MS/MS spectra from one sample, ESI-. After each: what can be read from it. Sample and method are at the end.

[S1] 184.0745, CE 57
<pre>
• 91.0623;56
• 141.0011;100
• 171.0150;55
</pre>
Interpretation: Tentative composition C5H15NO4P-. Some main peaks are unassigned, so the spectrum may be mixed. RT = 310 s

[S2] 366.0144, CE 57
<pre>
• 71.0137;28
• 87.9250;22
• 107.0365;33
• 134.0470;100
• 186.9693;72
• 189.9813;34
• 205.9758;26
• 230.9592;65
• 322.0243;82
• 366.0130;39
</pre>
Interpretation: Mass differences fit CO2 to 322.0243, C6H8O6 to 189.9813. RT = 301 s

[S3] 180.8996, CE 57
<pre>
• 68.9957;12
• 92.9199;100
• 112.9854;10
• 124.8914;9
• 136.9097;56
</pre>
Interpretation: Likely inorganic or metal-containing ion. Estimated probability 0.80. RT = 284 s

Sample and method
Organism: Homo sapiens; Rickettsia parkeri
Instrument: Thermo Q Exactive HF hybrid Orbitrap
Preparation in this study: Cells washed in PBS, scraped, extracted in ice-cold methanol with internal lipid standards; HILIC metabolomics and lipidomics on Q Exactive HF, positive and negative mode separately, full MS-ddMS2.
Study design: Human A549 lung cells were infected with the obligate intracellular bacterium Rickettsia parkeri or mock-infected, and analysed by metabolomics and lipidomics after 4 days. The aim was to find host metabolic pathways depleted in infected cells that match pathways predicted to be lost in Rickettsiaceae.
This injection: strain: A549; material: A549 cells; treatment: Rickettsia parkeri infection; time: 4 days
Dataset: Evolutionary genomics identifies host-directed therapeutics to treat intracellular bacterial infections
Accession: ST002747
